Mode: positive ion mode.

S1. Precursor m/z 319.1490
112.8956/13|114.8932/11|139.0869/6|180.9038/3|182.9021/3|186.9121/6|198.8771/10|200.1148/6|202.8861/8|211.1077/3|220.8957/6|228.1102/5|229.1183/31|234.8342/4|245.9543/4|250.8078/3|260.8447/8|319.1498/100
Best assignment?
Mass differences fit C6H12O6 to 139.0869. Fragments with one fitting formula: 139.0869 C7H11N2O+. Formula: undetermined. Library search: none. tR 0.2 min.

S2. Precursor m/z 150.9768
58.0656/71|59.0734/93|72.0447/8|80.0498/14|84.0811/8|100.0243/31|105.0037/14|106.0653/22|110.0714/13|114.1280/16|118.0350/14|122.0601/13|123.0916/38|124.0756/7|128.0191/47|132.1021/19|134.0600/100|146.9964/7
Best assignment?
Formula: undetermined. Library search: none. tR 0.3 min.

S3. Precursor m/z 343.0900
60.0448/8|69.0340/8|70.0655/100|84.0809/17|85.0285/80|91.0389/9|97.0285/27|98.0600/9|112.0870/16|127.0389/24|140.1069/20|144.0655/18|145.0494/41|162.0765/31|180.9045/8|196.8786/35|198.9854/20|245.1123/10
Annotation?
[M+K]+ of C12H20N2O7; a weak lead is Deoxyfructosazine, OCC(O)C(O)Cc1cnc(C(O)C(O)C(O)CO)cn1 or something close to it. Another ion of the same compound would help confirm this. Confidence 0.66. tR 0.3 min.
Annotated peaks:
m/z 60.0448 C2H6NO+
m/z 69.0340 C4H5O+
m/z 70.0655 C4H8N+
m/z 84.0809 C5H10N+
m/z 85.0285 C4H5O2+
m/z 91.0389 C3H7O3+
m/z 97.0285 C5H5O2+
m/z 98.0600 C5H8NO+
m/z 127.0389 C6H7O3+
m/z 140.1069 C8H14NO+
m/z 144.0655 C6H10NO3+
m/z 145.0494 C6H9O4+
m/z 162.0765 C6H12NO4+
m/z 245.1123 C10H17N2O5+ loss of C2H3KO2

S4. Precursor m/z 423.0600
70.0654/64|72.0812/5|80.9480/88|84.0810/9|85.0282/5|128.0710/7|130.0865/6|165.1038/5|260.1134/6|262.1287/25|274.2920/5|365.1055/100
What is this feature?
Fragments with one fitting formula: 130.0865 C6H12NO2+, 128.0710 C6H10NO2+, 85.0282 C4H5O2+, 84.0810 C5H10N+, 70.0654 C4H8N+. Often a marker: 70.0654 (proline immonium); isomers are possible. Formula: undetermined. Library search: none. tR 0.3 min.

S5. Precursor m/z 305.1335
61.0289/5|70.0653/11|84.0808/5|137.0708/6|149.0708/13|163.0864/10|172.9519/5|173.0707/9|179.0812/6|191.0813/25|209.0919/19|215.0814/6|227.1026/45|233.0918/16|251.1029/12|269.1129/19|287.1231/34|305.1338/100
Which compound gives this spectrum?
[M+H]+ of C12H20N2O7; probably Deoxyfructosazine, OCC(O)C(O)Cc1cnc(C(O)C(O)C(O)CO)cn1 or a near isomer. Likely class: Diazines. Confidence 0.74. tR 0.3 min.
Possible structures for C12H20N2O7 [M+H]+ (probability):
Deoxyfructosazine, OCC(O)C(O)Cc1cnc(C(O)C(O)C(O)CO)cn1, p=0.11
OCC(O)C(O)Cc1cncc(C(O)C(O)C(O)CO)n1, p=0.11
something else, p=0.78
Annotated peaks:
m/z 61.0289 C2H5O2+
m/z 70.0653 C4H8N+
m/z 84.0808 C5H10N+
m/z 137.0708 C7H9N2O+
m/z 149.0708 C8H9N2O+
m/z 163.0864 C9H11N2O+
m/z 173.0707 C10H9N2O+
m/z 179.0812 C9H11N2O2+
m/z 191.0813 C10H11N2O2+
m/z 209.0919 C10H13N2O3+ loss of C2H8O4
m/z 215.0814 C12H11N2O2+ loss of H10O5
m/z 227.1026 C10H15N2O4+ loss of C2H6O3
m/z 233.0918 C12H13N2O3+ loss of H8O4
m/z 251.1029 C12H15N2O4+ loss of 3 H2O
m/z 269.1129 C12H17N2O5+ loss of 2 H2O
m/z 287.1231 C12H19N2O6+ loss of H2O
m/z 305.1338 C12H21N2O7+ (precursor)

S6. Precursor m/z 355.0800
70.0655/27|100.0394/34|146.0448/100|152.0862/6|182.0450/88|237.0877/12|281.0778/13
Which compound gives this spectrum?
Fragments with one fitting formula: 100.0394 C4H6NO2+, 70.0655 C4H8N+. Often a marker: 70.0655 (proline immonium); isomers are possible. Candidate ion formulas, none certain: C13H16N4O6P+ 0.24. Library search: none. tR 1.7 min.

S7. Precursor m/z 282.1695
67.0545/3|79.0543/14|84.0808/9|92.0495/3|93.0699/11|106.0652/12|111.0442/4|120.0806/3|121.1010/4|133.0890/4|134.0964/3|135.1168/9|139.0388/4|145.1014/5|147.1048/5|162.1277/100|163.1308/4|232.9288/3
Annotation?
Likely formula C15H23NO4 ([M+H]+, ion C15H24NO4+). Confidence 0.85. tR 4.8 min.
Annotated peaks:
m/z 79.0543 C6H7+
m/z 84.0808 C5H10N+
m/z 93.0699 C7H9+
m/z 106.0652 C7H8N+
m/z 111.0442 C6H7O2+
m/z 135.1168 C10H15+
m/z 139.0388 C7H7O3+
m/z 145.1014 C11H13+
m/z 162.1277 C11H16N+

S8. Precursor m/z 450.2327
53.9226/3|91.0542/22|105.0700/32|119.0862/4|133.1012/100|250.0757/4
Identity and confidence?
Candidate ion formulas, none certain: C20H36NO10+ 0.88. The first would be C20H32O10 as [M+NH4]+. Assuming C20H36NO10+: fragment formulas: 133.1012 C10H13+, 119.0862 C9H11+, 105.0700 C8H9+, 91.0542 C7H7+. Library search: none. tR 4.9 min.

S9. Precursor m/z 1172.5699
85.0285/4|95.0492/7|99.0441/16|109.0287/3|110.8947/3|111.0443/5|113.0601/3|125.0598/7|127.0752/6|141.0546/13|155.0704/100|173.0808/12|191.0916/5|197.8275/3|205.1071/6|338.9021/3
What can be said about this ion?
Fragments with one fitting formula: 155.0704 C8H11O3+, 141.0546 C7H9O3+, 125.0598 C7H9O2+, 99.0441 C5H7O2+, 95.0492 C6H7O+. Formula: undetermined. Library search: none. tR 5.5 min.

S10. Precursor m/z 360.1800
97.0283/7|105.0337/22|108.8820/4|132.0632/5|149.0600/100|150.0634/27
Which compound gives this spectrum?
Ion formula probably C20H26NO5+. Confidence 0.53. tR 5.8 min.
Annotated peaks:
m/z 97.0283 C5H5O2+
m/z 105.0337 C7H5O+
m/z 149.0600 C9H9O2+

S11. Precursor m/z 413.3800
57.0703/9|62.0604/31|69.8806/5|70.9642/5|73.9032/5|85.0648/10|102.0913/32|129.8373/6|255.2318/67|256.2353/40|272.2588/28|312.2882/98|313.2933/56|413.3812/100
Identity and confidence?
Likely formula C25H49NO3 ([M+H]+, ion C25H50NO3+). What was isolated is the M+1 isotope of that ion. Confidence 0.73. tR 6.5 min.

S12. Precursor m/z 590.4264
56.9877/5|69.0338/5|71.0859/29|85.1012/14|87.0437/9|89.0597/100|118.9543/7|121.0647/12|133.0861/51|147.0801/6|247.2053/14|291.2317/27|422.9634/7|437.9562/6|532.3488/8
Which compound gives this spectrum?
[M+NH4]+ of C31H56O9; a weak lead is CCCCCCCCCc1ccc(OCCOCCOCCOCCOCCOCCOCCOCCO)cc1 or something close to it. Likely class: Phenol ethers. Confidence 0.53. tR 6.9 min.
Possible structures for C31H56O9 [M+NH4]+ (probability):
CCCCCCCCCc1ccc(OCCOCCOCCOCCOCCOCCOCCOCCO)cc1, p=0.42
CCCCCCC(C)(C)c1ccc(OCCOCCOCCOCCOCCOCCOCCOCCO)cc1, p=0.07
CCC(C)CCC(CC)c1ccc(OCCOCCOCCOCCOCCOCCOCCOCCO)cc1, p=0.03
something else, p=0.48
Annotated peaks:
m/z 69.0338 C4H5O+
m/z 71.0859 C5H11+
m/z 85.1012 C6H13+
m/z 87.0437 C4H7O2+
m/z 121.0647 C8H9O+
m/z 147.0801 C10H11O+
m/z 247.2053 C17H27O+
m/z 291.2317 C19H31O2+
m/z 532.3488 C27H50NO9+ loss of C4H10

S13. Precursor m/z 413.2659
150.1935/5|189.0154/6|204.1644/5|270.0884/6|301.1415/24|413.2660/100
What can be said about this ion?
[M+Na]+ of C24H38O4; a weak lead is Dioctyl Phthalate, CCCCCCCCOC(=O)c1ccccc1C(=O)OCCCCCCCC or something close to it. Likely class: Benzene and substituted derivatives. Confidence 0.52. tR 9.0 min.
Possible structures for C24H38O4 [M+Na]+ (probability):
Dioctyl Phthalate, CCCCCCCCOC(=O)c1ccccc1C(=O)OCCCCCCCC, p=0.47
Diisooctyl phthalate, CC(C)CCCCCOC(=O)c1ccccc1C(=O)OCCCCCC(C)C, p=0.13
CCCCCCC(C)OC(=O)c1ccccc1C(=O)OC(C)CCCCCC, p=0.04
something else, p=0.36
Annotated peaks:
m/z 189.0154 C8H6NaO4+
m/z 301.1415 C16H22NaO4+
m/z 413.2660 C24H38NaO4+ (precursor)

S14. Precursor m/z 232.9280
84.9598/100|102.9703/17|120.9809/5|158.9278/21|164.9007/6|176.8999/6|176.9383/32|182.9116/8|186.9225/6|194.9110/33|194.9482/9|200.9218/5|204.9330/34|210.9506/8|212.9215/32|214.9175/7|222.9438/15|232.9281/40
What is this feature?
Reads as inorganic or metal-containing ion. Confidence 0.80. tR 12.0 min.

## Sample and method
Sample origin: Homo sapiens
Mass spectrometer: Q Exactive
Study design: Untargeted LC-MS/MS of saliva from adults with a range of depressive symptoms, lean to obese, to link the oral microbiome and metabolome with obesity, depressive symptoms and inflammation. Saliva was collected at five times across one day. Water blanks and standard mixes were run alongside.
Material: saliva
Extract: 80% methanol
Time: 16:00 h
Data set: SEED - Saliva Dataset
MassIVE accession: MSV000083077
